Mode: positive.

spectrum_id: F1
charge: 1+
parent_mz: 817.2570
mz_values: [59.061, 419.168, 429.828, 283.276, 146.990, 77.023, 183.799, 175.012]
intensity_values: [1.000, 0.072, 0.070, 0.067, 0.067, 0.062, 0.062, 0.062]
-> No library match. No formula scored well. Eluted at 144 s.

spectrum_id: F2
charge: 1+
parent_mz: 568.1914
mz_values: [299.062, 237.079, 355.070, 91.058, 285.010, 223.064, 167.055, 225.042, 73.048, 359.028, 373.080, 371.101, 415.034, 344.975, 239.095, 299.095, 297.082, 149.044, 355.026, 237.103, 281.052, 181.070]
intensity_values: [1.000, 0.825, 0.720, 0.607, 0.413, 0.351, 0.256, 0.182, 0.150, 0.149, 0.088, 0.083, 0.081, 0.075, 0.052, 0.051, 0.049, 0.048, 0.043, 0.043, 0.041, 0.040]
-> Reads as siloxane background ion. Eluted at 152 s.

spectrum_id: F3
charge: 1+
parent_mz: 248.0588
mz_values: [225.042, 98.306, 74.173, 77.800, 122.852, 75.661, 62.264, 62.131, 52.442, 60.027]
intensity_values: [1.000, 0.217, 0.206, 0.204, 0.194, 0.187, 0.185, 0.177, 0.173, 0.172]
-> Reads as siloxane background ion. A better scan would help confirm this. Eluted at 155 s.

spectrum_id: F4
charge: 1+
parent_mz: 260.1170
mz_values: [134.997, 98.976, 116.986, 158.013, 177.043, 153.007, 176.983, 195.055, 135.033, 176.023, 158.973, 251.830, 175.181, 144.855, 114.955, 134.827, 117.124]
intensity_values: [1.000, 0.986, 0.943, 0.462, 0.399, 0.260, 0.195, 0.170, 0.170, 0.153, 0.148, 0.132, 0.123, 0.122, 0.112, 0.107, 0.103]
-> Probably not a sample metabolite as such: calcium adduct ion, CaC10H22NO4+. Eluted at 150 s.

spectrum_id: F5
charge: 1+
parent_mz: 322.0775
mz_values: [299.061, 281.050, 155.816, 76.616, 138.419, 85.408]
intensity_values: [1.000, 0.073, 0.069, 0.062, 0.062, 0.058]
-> Reads as siloxane background ion. A better scan would help confirm this. Eluted at 144 s.

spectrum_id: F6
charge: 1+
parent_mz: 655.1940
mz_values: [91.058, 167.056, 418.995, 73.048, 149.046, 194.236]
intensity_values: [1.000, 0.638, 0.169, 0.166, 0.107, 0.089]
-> Reads as siloxane background ion. Eluted at 152 s.

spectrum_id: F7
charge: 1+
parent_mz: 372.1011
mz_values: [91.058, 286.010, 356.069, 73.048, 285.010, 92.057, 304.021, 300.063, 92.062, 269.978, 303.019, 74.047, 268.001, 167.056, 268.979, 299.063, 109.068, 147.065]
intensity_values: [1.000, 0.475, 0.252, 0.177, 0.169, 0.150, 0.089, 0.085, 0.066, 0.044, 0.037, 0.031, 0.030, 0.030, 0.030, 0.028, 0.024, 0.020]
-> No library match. Ranked ion formulas (unconfirmed): C18H18N3O4S+ (score 0.20, explains 49%). Eluted at 154 s.

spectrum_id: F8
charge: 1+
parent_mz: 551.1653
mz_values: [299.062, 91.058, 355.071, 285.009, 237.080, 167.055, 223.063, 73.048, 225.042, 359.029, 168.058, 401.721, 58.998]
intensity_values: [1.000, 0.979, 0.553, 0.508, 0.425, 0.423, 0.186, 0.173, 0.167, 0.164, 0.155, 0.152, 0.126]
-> Reads as siloxane background ion. Eluted at 150 s.

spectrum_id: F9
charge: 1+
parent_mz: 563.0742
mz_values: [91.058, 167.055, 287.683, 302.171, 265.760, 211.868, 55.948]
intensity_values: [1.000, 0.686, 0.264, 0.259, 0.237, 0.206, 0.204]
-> Reads as siloxane background ion. A better scan would help confirm this. Eluted at 155 s.

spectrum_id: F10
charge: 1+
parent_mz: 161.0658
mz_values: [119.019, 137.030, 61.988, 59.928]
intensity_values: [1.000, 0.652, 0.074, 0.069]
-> Probably not a sample metabolite as such: magnesium adduct ion, MgC5H13O4+. A better scan would help confirm this. Eluted at 147 s.

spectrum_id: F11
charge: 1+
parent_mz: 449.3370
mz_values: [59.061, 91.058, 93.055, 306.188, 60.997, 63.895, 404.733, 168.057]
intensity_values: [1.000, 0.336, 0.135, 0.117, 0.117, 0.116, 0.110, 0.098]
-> Ion formula probably C26H45N2O4+. A better scan would help confirm this. Eluted at 153 s.
Peak assignments: m/z 93.055 C3H9O3+ | m/z 59.061 C2H7N2+

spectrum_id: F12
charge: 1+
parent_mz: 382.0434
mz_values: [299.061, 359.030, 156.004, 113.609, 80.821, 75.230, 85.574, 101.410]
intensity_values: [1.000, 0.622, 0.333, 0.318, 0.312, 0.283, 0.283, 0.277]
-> Reads as siloxane background ion. A better scan would help confirm this. Eluted at 146 s.

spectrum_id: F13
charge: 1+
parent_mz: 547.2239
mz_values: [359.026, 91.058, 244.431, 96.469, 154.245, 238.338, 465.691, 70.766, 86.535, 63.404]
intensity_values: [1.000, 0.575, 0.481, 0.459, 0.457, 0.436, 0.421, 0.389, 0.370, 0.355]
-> Reads as siloxane background ion. A better scan would help confirm this. Eluted at 147 s.

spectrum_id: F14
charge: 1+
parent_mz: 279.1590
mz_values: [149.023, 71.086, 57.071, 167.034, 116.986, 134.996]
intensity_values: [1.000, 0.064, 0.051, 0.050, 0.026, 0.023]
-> [M+H]+ of C16H22O4; best candidate, uncertain: MEHP, CCCCC(CC)COC(=O)c1ccccc1C(=O)O. Eluted at 152 s.
Peak assignments: m/z 167.034 C8H7O4+ | m/z 149.023 C8H5O3+ | m/z 71.086 C5H11+ | m/z 57.071 C4H9+
Possible structures for C16H22O4 [M+H]+ (probability): MEHP, CCCCC(CC)COC(=O)c1ccccc1C(=O)O: 0.55 | Dibutyl phthalate, CCCCOC(=O)c1ccccc1C(=O)OCCCC: 0.08 | Octyl hydrogen phthalate, CCCCCCCCOC(=O)c1ccccc1C(=O)O: 0.06 | Diisobutyl phthalate, CC(C)COC(=O)c1ccccc1C(=O)OCC(C)C: 0.04 | something else: 0.27

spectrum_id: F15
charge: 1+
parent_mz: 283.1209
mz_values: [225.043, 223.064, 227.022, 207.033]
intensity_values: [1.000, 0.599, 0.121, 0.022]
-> Reads as siloxane background ion. Eluted at 144 s.

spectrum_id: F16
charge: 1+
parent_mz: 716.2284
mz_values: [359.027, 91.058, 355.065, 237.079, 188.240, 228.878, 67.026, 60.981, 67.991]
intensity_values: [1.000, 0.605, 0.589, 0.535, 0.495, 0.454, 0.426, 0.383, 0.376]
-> Reads as siloxane background ion. A better scan would help confirm this. Eluted at 151 s.

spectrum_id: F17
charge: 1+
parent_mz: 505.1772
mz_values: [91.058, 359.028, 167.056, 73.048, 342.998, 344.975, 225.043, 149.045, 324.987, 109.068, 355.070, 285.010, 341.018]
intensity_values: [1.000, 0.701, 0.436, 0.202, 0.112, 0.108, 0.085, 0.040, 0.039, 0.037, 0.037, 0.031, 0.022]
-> Reads as siloxane background ion. Eluted at 144 s.

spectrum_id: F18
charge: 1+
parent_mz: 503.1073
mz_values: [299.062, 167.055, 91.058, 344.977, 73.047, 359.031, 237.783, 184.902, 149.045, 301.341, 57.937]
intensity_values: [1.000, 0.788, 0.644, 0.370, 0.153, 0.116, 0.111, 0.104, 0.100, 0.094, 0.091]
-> Reads as siloxane background ion. Eluted at 151 s.

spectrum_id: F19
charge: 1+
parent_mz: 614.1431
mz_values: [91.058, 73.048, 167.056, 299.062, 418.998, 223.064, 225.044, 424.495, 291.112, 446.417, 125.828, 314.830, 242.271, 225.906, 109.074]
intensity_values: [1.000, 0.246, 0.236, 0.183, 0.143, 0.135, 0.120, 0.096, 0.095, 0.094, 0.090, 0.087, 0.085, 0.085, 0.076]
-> Reads as siloxane background ion. Eluted at 152 s.

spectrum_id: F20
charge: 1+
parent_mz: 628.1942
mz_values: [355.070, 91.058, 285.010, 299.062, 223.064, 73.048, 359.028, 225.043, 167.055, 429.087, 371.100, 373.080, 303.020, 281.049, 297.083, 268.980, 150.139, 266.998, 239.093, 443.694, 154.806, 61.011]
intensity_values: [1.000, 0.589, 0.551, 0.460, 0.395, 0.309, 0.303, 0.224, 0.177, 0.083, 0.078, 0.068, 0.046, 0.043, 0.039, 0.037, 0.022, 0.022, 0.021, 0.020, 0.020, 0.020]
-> Reads as siloxane background ion. Eluted at 146 s.

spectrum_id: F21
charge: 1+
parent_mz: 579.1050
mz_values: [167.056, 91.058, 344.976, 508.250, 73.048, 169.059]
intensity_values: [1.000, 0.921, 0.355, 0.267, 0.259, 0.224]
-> Reads as siloxane background ion. A better scan would help confirm this. Eluted at 153 s.

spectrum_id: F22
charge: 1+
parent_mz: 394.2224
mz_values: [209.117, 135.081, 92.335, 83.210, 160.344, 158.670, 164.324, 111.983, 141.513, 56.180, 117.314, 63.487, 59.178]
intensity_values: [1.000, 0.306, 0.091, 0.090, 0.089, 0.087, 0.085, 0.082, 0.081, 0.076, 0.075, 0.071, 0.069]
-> Likely Bisphenol A bis(2,3-dihydroxypropyl) ether, CC(C)(c1ccc(OCC(O)CO)cc1)c1ccc(OCC(O)CO)cc1 (C21H28O6, [M+NH4]+). Eluted at 147 s.
Peak assignments: m/z 209.117 C12H17O3+ from *C(C)(C)c1ccc(OCC(O)CO)cc1 | m/z 135.081 C9H11O+
Possible structures for C21H28O6 [M+NH4]+ (probability): Bisphenol A bis(2,3-dihydroxypropyl) ether, CC(C)(c1ccc(OCC(O)CO)cc1)c1ccc(OCC(O)CO)cc1: 0.81 | something else: 0.19

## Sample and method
Organism: Homo sapiens
Acquired on: Thermo Scientific Q Exactive Orbitrap
Clinical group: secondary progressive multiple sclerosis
Material: cerebrospinal fluid
Method: lipidomics positive mode
Time: 1 month after transplantation
Treatment: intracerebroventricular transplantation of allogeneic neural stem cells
This injection: time group: FU1
Dataset: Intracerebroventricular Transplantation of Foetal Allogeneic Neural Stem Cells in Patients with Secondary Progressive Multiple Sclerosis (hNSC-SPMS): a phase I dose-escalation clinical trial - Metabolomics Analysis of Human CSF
